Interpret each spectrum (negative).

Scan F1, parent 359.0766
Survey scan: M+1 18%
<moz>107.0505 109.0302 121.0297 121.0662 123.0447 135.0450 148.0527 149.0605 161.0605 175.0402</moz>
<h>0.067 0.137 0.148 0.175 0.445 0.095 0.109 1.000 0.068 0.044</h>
<ann>"C7H7O-" "C6H5O2-" "C7H5O2-" "C8H9O-" "C7H7O2-" "C8H7O2-" "C9H8O2-•" "C9H9O2-" "C10H9O2-" "C10H7O3-"</ann>
ID: Ion formula probably C18H15O8-. It comes off at 3.7 min. CE 30.

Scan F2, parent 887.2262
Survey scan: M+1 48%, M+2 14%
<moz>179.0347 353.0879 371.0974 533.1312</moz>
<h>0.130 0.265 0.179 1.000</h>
<ann>"C9H7O4-" "C16H17O9-" "C16H19O10-" "C25H25O13-"</ann>
ID: Ion formula probably C41H43O22-. It comes off at 3.5 min. CE 30.

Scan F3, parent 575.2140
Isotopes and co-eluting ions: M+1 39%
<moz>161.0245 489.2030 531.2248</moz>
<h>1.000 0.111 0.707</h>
<ann>"C9H5O3-" "" "C28H35O10- loss of CO2"</ann>
ID: Ion formula probably C29H35O12-. Another ion of the same compound would help confirm this. It comes off at 4.8 min. CE 30.

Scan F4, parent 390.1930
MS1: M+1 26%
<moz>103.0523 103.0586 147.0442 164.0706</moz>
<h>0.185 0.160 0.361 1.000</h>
<ann>"" "" "C9H7O2-" "C9H10NO2-"</ann>
ID: Likely formula C21H29NO6 ([M-H]-, ion C21H28NO6-). Likely class: Carboxylic acids and derivatives. It comes off at 4.5 min. CE 30.

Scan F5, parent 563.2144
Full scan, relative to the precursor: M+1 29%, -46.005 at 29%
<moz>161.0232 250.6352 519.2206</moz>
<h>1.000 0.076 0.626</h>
<ann>"C9H5O3-" "" "C27H35O10- loss of CO2"</ann>
ID: Composition C28H35O12-; not identified further. A better scan would help confirm this. It comes off at 4.6 min. CE 30.

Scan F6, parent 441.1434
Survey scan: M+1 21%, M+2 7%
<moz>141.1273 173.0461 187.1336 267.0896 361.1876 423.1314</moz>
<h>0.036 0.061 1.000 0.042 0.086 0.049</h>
<ann>"" "C7H9O5-" "C10H19O3-" "C10H19O6S-" "C17H29O8- loss of SO3" "C17H27O10S- loss of H2O"</ann>
ID: Likely formula C17H30O11S ([M-H]-, ion C17H29O11S-). A better scan would help confirm this. It comes off at 3.9 min. CE 30.

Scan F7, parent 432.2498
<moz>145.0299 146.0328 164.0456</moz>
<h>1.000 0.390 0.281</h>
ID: Composition C25H35O6-; not identified further. The selected precursor is its M+1 isotope peak. It comes off at 5.8 min. CE 30.

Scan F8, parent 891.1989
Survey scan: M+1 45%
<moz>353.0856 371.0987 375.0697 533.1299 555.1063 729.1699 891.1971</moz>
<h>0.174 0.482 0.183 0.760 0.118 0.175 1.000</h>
<ann>"" "C16H19O10-" "" "C25H25O13-" "" "" "precursor"</ann>
ID: Ion formula probably C41H40NaO21-. Another ion of the same compound would help confirm this. It comes off at 3.6 min. CE 30.

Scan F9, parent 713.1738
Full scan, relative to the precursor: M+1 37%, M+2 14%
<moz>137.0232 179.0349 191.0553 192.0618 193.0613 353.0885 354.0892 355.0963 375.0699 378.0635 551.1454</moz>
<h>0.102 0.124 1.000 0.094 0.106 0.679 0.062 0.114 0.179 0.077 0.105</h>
<ann>"" "C9H7O4-" "C7H11O6-" "" "" "C16H17O9-" "" "C23H15O4-" "C18H15O9-" "" ""</ann>
ID: Ion formula probably C34H33O17-. Another ion of the same compound would help confirm this. It comes off at 3.6 min. CE 30.

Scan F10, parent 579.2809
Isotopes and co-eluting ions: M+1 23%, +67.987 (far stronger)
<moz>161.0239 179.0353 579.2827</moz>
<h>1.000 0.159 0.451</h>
<ann>"C9H5O3-" "C9H7O4-" "precursor"</ann>
ID: Ion formula probably C30H43O11-. It comes off at 4.7 min. CE 30.
Chance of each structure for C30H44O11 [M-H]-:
CC(C)C1(O)CCC2(C)C(OC3OC(COC(=O)C=Cc4ccc(O)c(O)c4)C(O)C(O)C3O)CCC(C)(O)C2C1 (0.13)
none of these (0.87)

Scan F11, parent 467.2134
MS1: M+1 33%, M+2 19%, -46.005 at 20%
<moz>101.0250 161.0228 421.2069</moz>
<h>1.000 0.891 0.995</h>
<ann>"C4H5O3-" "" "C19H33O10- loss of CH2O2"</ann>
ID: Composition C20H35O12-; not identified further. It comes off at 4.2 min. CE 30.

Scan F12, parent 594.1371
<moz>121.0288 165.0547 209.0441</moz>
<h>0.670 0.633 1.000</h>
<ann>"C7H5O2-" "C9H9O3-" "C8H7N3O4-•"</ann>
ID: [M-H]- of C25H29N3O12S; best candidate, uncertain: COC(=Cc1ccc(O)c(O)c1)C(=O)OCC1=C(C(=O)O)N2C(=O)C(NC(=O)CCCC(N)C(=O)O)(OC)C2SC1. A better scan would help confirm this. It comes off at 5.2 min. CE 30.
Chance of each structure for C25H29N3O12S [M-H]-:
COC(=Cc1ccc(O)c(O)c1)C(=O)OCC1=C(C(=O)O)N2C(=O)C(NC(=O)CCCC(N)C(=O)O)(OC)C2SC1 (0.50)
none of these (0.50)

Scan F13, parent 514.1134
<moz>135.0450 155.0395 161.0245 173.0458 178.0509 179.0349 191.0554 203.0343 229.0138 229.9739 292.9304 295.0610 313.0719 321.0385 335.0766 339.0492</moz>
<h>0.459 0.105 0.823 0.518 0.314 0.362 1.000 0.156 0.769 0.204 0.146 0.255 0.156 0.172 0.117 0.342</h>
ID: Likely multiply charged ion. Another ion of the same compound would help confirm this. It comes off at 3.7 min. CE 30.

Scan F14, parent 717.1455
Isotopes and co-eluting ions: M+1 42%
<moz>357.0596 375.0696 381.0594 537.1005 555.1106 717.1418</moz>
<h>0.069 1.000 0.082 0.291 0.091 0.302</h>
<ann>"" "C16H16NaO9-" "" "" "C25H24NaO13-" "precursor"</ann>
ID: Likely formula C34H32O16 ([M+Na-2H]-, ion C34H30NaO16-). Another ion of the same compound would help confirm this. It comes off at 3.6 min. CE 30.

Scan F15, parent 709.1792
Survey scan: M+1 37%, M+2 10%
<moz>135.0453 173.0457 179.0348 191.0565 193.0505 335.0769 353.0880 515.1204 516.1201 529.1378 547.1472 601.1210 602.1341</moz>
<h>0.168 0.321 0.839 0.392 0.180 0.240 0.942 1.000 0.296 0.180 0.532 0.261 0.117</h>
<ann>"C8H7O2-" "C7H9O5-" "C9H7O4-" "C7H11O6-" "C10H9O4-" "C16H15O8-" "C16H17O9-" "C25H23O12-" "C32H20O7-•" "" "C26H27O13-" "C28H25O15-" ""</ann>
ID: Likely formula C35H34O16 ([M-H]-, ion C35H33O16-). It comes off at 3.9 min. CE 30.

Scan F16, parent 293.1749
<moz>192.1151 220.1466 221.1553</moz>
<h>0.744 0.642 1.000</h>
<ann>"C12H16O2-•" "C14H20O2-•" "C14H21O2- loss of C3H4O2"</ann>
ID: [M-H]- of C17H26O4; best candidate, uncertain: CC(C)(C)C1=CC(O)(CCC(=O)O)C=C(C(C)(C)C)C1=O. Likely class: Prenol lipids. It comes off at 5.2 min. CE 30.
Chance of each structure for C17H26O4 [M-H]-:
CC(C)(C)C1=CC(O)(CCC(=O)O)C=C(C(C)(C)C)C1=O (0.63)
2-(3,5-ditert-butyl-4-hydroxyphenoxy)propanoic acid, CC(Oc1cc(C(C)(C)C)c(O)c(C(C)(C)C)c1)C(=O)O (0.08)
3-(3,5-ditert-butyl-4-hydroxyphenoxy)propanoic acid, CC(C)(C)c1cc(OCCC(=O)O)cc(C(C)(C)C)c1O (0.03)
none of these (0.26)

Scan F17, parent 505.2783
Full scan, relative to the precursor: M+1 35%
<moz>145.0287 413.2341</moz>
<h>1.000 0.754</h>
<ann>"C9H5O2-" "C25H33O5- loss of C3H8O3"</ann>
ID: Ion formula probably C28H41O8-. A better scan would help confirm this. It comes off at 5.6 min. CE 30.

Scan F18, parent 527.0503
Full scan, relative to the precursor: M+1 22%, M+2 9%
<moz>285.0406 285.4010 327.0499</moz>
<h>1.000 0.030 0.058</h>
<ann>"C15H9O6-" "" "C17H11O7-"</ann>
ID: Ion formula probably C21H19O14S-. It comes off at 3.6 min. CE 30.

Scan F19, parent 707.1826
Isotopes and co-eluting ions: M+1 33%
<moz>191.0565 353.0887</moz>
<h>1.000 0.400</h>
<ann>"C7H11O6-" "C16H17O9-"</ann>
ID: Composition C32H35O18-; not identified further. Likely class: Organooxygen compounds. It comes off at 3.6 min. CE 30.

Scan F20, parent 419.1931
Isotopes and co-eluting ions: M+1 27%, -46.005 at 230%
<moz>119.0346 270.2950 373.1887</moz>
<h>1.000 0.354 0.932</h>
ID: Composition C19H31O10-; not identified further. A better scan would help confirm this. It comes off at 4.1 min. CE 30.

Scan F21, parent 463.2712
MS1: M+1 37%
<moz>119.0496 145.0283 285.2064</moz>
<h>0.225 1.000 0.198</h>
<ann>"C8H7O-" "C9H5O2-" "C16H29O4-"</ann>
ID: Ion formula probably C26H39O7-. A better scan would help confirm this. It comes off at 5.8 min. CE 30.

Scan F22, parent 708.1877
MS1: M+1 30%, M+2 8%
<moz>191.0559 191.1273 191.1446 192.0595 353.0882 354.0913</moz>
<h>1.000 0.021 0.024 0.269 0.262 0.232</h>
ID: Composition C32H35O18-; not identified further. The selected precursor is its M+1 isotope peak. It comes off at 3.5 min. CE 30.

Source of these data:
Source: Ipomoea batatas
MS platform: Shimadzu LCMS-9030
Study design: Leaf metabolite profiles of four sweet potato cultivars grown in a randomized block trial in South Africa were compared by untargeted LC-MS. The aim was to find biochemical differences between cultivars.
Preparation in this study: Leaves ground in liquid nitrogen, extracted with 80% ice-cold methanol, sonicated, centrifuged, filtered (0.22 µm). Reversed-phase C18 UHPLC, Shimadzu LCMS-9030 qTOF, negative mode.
Extract: 80% methanol
Method: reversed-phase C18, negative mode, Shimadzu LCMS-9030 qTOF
Strain: Jane
Material: leaves
Study: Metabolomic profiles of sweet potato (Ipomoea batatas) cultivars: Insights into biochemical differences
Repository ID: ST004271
